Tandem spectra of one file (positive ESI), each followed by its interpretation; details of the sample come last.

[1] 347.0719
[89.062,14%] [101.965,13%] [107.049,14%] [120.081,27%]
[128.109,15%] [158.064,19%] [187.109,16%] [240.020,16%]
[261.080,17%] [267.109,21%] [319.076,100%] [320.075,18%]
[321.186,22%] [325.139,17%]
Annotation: Mass differences fit SO3 to 267.109. Fragments with one fitting formula: 120.081 C8H10N+. Often a marker: 120.081 (phenylalanine immonium); isomers are possible. Retention time: 208 s.

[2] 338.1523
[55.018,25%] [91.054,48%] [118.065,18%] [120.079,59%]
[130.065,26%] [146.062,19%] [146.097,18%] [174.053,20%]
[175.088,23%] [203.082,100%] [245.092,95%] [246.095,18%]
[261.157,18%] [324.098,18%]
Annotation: Fragments with one fitting formula: 146.097 C10H12N+, 130.065 C9H8N+, 118.065 C8H8N+, 91.054 C7H7+, 55.018 C3H3O+. Often a marker: 130.065 (indole methylene), 91.054 (benzyl or tropylium); isomers are possible. Retention time: 253 s.

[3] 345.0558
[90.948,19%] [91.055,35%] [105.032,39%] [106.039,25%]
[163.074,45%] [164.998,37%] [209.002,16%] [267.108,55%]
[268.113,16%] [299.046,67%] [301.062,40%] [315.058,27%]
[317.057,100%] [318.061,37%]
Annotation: Ion formula probably C18H14ClO5+. Some main peaks are unassigned, so the spectrum may be mixed. Retention time: 178 s.

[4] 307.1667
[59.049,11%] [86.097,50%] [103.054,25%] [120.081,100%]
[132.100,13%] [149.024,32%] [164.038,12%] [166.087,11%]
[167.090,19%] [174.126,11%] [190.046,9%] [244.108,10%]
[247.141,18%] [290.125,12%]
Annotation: Ion formula probably C16H23N2O4+. Retention time: 215 s.
Assigned peaks: 59.049: C3H7O+; 86.097: C5H12N+; 103.054: C8H7+; 120.081: C8H10N+ loss of C8H13NO4; 166.087: C9H12NO2+ loss of C7H11NO2; 174.126: C12H16N+ loss of C4H7NO4
Candidates for C16H22N2O4 [M+H]+, with the chance of each: 0.15 CC(C)CC(NC(=O)C(N)Cc1ccccc1)C(=O)C(=O)O; 0.06 CC(C)CC(NC(=O)C(=O)C(N)Cc1ccccc1)C(=O)O; 0.79 other

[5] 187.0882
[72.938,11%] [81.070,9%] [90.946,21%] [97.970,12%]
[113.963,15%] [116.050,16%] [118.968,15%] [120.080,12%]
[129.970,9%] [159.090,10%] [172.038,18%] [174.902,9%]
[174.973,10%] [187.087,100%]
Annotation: Ion formula probably C11H11N2O+. A better scan would help confirm this. Retention time: 210 s.

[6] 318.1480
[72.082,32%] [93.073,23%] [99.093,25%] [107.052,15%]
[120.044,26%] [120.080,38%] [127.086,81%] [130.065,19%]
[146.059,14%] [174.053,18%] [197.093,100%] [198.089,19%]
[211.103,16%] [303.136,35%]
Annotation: Fragments with one fitting formula: 130.065 C9H8N+, 120.080 C8H10N+. Often a marker: 130.065 (indole methylene), 120.080 (phenylalanine immonium); isomers are possible. Retention time: 176 s.

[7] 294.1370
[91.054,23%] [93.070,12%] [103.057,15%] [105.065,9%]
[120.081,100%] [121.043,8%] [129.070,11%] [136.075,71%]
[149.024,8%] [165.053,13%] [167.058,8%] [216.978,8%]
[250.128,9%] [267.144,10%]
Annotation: Ion C15H20NO5+, likely [M+H]+ of C15H19NO5; structure open. Retention time: 234 s.
Assigned peaks: 91.054: C7H7+; 93.070: C7H9+; 120.081: C8H10N+ loss of C7H10O5; 129.070: C10H9+ loss of C5H11NO5; 136.075: C8H10NO+ loss of C7H10O4; 149.024: C8H5O3+ loss of C7H15NO2; 165.053: C9H9O3+ loss of C6H11NO2

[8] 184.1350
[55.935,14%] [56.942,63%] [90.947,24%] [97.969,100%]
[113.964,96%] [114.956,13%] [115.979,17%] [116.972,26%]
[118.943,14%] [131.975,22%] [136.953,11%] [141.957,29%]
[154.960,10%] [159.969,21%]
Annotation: Ion formula probably C10H18NO2+. Some main peaks are unassigned, so the spectrum may be mixed. Retention time: 193 s.

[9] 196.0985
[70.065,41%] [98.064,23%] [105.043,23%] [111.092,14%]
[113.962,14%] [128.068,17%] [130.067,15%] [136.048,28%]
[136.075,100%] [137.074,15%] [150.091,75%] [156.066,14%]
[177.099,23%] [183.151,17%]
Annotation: Ion C10H14NO3+, likely [M+H]+ of C10H13NO3; structure open. Retention time: 179 s.

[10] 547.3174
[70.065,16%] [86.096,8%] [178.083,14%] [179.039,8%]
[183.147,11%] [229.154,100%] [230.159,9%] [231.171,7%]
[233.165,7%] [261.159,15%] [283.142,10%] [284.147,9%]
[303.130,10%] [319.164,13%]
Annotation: Ion formula probably C28H43N4O7+. Retention time: 242 s.
Assigned peaks: 70.065: C4H8N+; 86.096: C5H12N+; 229.154: C11H21N2O3+; 231.171: C11H23N2O3+; 233.165: C14H21N2O+; 261.159: C15H21N2O2+; 283.142: C17H19N2O2+; 319.164: C17H23N2O4+

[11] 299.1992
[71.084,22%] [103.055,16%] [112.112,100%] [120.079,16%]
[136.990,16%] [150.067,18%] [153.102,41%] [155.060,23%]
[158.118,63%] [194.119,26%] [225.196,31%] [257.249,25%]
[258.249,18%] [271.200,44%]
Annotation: Mass differences fit CO to 271.200, C2H2O3 to 225.196. Fragments with one fitting formula: 112.112 C7H14N+, 71.084 C5H11+. Formula candidates: C15H27N2O4+, score 0.26. Retention time: 298 s.

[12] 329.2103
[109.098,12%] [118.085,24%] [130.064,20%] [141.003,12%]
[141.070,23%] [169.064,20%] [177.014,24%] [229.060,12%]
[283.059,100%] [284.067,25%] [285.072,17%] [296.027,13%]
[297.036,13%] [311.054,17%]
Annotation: Fragments with one fitting formula: 141.070 C11H9+, 118.085 C5H12NO2+. Retention time: 311 s.

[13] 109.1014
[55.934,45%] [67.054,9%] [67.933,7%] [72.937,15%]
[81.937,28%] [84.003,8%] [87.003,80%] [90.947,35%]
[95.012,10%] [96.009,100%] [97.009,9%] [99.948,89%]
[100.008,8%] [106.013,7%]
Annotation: Ion formula probably C8H13+. The call may need more than this one scan. Some main peaks are unassigned, so the spectrum may be mixed. Retention time: 254 s.

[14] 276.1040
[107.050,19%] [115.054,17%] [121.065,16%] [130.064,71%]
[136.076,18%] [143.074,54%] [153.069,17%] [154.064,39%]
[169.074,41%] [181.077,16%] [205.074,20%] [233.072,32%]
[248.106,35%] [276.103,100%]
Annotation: Mass differences fit CO to 248.106. Fragments with one fitting formula: 136.076 C8H10NO+, 130.064 C9H8N+, 121.065 C8H9O+, 115.054 C9H7+. Often a marker: 136.076 (tyrosine immonium), 130.064 (indole methylene); isomers are possible. Retention time: 194 s.

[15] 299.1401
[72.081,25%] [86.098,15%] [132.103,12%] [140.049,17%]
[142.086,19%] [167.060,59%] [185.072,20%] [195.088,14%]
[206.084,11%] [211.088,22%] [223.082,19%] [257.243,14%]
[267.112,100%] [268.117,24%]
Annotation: Fragments with one fitting formula: 72.081 C4H10N+. Formula candidates: C17H19N2O3+, score 0.09. Retention time: 198 s.

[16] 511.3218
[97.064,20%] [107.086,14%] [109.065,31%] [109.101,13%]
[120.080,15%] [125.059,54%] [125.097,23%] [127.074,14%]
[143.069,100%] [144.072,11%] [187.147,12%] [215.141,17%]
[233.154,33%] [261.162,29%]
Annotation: Fragments with one fitting formula: 125.097 C8H13O+, 120.080 C8H10N+, 109.101 C8H13+, 109.065 C7H9O+, 107.086 C8H11+. Often a marker: 120.080 (phenylalanine immonium); isomers are possible. Formula candidates: C30H43N2O5+, score 0.26. Retention time: 251 s.

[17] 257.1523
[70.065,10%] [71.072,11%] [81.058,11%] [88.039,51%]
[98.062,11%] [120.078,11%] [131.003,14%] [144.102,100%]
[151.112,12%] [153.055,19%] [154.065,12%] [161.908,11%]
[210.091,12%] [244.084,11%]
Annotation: Fragments with one fitting formula: 151.112 C10H15O+, 70.065 C4H8N+. Formula candidates: C12H21N2O4+, score 0.27. Retention time: 259 s.

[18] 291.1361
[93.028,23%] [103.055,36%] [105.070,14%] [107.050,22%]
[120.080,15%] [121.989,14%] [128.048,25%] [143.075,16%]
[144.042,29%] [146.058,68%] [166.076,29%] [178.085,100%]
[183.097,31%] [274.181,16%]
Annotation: Ion formula probably C15H19N2O4+. Retention time: 282 s.

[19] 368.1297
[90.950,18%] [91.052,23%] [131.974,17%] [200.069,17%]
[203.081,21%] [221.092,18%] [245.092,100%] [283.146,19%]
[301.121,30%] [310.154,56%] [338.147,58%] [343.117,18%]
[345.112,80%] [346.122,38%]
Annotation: No confident match or formula. Retention time: 233 s.

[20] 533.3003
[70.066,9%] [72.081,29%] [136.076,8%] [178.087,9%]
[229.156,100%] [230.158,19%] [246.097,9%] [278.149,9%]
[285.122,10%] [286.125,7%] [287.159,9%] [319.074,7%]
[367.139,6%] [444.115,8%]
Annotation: Fragments with one fitting formula: 72.081 C4H10N+. Retention time: 210 s.

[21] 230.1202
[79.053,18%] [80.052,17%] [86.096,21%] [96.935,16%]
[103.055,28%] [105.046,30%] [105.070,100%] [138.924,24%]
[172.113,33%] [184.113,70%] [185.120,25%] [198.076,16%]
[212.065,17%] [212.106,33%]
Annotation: Ion C14H16NO2+, likely [M+H]+ of C14H15NO2; structure open. Some main peaks are unassigned, so the spectrum may be mixed. Retention time: 293 s.

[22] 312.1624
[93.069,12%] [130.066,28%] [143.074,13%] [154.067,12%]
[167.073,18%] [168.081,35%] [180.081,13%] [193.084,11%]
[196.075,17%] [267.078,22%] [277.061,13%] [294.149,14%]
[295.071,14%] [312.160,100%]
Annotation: Ion C19H22NO3+, likely [M+H]+ of C19H21NO3; structure open. Retention time: 282 s.

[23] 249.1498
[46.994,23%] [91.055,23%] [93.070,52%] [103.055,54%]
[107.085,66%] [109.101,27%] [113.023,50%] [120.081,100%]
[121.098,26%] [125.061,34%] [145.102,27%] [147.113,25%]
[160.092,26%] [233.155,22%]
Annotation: Fragments with one fitting formula: 145.102 C11H13+, 113.023 C5H5O3+, 109.101 C8H13+, 107.085 C8H11+, 103.055 C8H7+, 93.070 C7H9+, 91.055 C7H7+. Often a marker: 91.055 (benzyl or tropylium); isomers are possible. Retention time: 262 s.

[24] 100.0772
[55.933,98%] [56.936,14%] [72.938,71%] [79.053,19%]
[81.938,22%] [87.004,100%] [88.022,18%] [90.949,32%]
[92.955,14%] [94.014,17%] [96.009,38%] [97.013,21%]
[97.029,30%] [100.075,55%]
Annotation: Ion formula probably C5H10NO+. The call may need more than this one scan. Some main peaks are unassigned, so the spectrum may be mixed. Retention time: 235 s.

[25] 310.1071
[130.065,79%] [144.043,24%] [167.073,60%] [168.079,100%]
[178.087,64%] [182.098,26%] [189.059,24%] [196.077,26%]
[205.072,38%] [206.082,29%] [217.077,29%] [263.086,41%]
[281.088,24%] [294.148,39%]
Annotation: Fragments with one fitting formula: 130.065 C9H8N+. Often a marker: 130.065 (indole methylene); isomers are possible. Retention time: 279 s.

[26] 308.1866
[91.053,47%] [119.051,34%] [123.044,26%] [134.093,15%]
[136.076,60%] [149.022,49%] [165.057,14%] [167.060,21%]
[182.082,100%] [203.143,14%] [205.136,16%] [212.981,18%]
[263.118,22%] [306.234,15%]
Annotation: [M+H]+ of C17H25NO4; a weak lead is Tyr-C8:0, CCCCCCCC(=O)NC(Cc1ccc(O)cc1)C(=O)O or something close to it. Retention time: 316 s.
Assigned peaks: 91.053: C7H7+; 123.044: C7H7O2+ loss of C10H19NO2; 136.076: C8H10NO+ loss of C9H16O3; 149.022: C8H5O3+ loss of C9H21NO; 165.057: C12H7N+•; 182.082: C9H12NO3+ loss of C8H14O; 203.143: C14H19O+ loss of C3H7NO3
Candidates for C17H25NO4 [M+H]+, with the chance of each: 0.14 Tyr-C8:0, CCCCCCCC(=O)NC(Cc1ccc(O)cc1)C(=O)O; 0.86 other

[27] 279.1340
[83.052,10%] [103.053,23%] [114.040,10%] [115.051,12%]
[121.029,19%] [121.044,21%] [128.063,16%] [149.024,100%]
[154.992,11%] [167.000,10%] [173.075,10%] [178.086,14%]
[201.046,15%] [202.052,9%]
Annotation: Fragments with one fitting formula: 103.053 C8H7+. Retention time: 258 s.

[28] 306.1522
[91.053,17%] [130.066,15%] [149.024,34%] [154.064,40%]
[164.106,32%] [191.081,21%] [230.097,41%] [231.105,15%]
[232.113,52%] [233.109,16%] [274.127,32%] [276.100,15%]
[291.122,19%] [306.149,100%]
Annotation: Ion formula probably C20H20NO2+. Retention time: 296 s.

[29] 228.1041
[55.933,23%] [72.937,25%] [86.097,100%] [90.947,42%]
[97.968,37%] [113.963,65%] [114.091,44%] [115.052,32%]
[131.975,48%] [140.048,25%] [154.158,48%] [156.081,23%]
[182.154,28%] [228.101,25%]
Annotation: Fragments with one fitting formula: 156.081 C11H10N+, 114.091 C6H12NO+, 86.097 C5H12N+. Often a marker: 86.097 (leucine or isoleucine immonium); isomers are possible. Retention time: 223 s.

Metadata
MS platform: Xevo G2 Q-Tof
Sample: run type: medium control; treatment: alanine
Project: Stachybotrys at
